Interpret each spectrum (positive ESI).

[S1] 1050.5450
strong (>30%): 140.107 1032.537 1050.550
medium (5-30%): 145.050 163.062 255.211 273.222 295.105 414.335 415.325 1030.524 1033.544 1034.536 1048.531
Best ion formula, uncertain: C50H84NO22+. tR 264 s.
Assigned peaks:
m/z 145.050 C6H9O4+
m/z 163.062 C9H9NO2+•
m/z 255.211 C19H27+
m/z 273.222 C19H29O+
m/z 295.105 C14H17NO6+•
m/z 414.335 C27H44NO2+
m/z 415.325 C30H41N+•
m/z 1032.537 C50H82NO21+ (loss of H2O)
m/z 1033.544 C50H83NO21+•
m/z 1050.550 precursor

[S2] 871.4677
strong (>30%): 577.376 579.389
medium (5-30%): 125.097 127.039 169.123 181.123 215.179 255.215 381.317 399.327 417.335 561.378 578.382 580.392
Best ion formula, uncertain: C44H71O17+. tR 267 s.
Assigned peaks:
m/z 125.097 C8H13O+
m/z 127.039 C6H7O3+
m/z 215.179 C16H23+
m/z 381.317 C27H41O+
m/z 399.327 C27H43O2+
m/z 417.335 C27H45O3+
m/z 561.378 C33H53O7+
m/z 577.376 C33H53O8+
m/z 579.389 C33H55O8+

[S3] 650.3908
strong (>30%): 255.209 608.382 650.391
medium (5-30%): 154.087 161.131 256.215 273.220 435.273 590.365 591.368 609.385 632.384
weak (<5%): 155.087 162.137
Best ion formula, uncertain: C35H56NO10+. tR 271 s.
Assigned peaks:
m/z 154.087 C8H12NO2+
m/z 255.209 C19H27+
m/z 273.220 C19H29O+
m/z 435.273 C25H39O6+
m/z 590.365 C33H52NO8+ (loss of C2H4O2)
m/z 608.382 C33H54NO9+ (loss of C2H2O)
m/z 650.391 precursor

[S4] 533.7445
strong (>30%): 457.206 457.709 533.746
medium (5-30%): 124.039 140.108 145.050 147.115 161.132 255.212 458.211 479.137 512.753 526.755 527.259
Small ions: 161.132 C12H17+. tR 267 s.

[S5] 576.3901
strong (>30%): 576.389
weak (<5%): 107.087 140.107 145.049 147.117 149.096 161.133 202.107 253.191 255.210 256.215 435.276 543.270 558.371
Best ion formula, uncertain: C33H54NO7+. tR 269 s.
Assigned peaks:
m/z 140.107 C8H14NO+
m/z 145.049 C6H9O4+
m/z 147.117 C11H15+
m/z 149.096 C10H13O+
m/z 161.133 C12H17+
m/z 202.107 C9H16NO4+
m/z 255.210 C19H27+
m/z 576.389 precursor
Structure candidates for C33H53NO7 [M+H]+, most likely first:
0.18 3beta-{O-glucopyranosyloxy}-22alphaN-spirosol-5-ene, CC1CCC2(NC1)OC1CC3C4CC=C5CC(OC6OC(CO)C(O)C(O)C6O)CCC5(C)C4CCC3(C)C1C2C
0.82 other

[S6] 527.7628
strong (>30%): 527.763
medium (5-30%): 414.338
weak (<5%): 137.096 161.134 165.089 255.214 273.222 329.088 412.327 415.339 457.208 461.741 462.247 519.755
Small ions: 137.096 C9H13O+. tR 269 s.

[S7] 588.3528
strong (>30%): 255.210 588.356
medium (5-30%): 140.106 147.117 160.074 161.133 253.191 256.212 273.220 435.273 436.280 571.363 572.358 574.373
Small ions: 161.133 C12H17+, 147.117 C11H15+. tR 268 s.

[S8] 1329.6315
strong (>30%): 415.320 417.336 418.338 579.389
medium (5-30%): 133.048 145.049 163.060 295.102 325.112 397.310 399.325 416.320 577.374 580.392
Best ion formula, uncertain: C61H101O31+. tR 267 s.
Assigned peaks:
m/z 145.049 C6H9O4+
m/z 163.060 C6H11O5+
m/z 295.102 C11H19O9+
m/z 325.112 C12H21O10+
m/z 397.310 C27H41O2+
m/z 399.325 C27H43O2+
m/z 415.320 C27H43O3+
m/z 417.336 C27H45O3+

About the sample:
Source given for the study: food metagenome
Mass spectrometer: maXis
This injection: time: Day 4; method: C18 reversed-phase UHPLC, maXis Impact, positive mode; material: tomato; extract: ethanol
Project: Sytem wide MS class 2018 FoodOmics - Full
Tags: GFOP, MS course project, food, beverage, tomato, tea
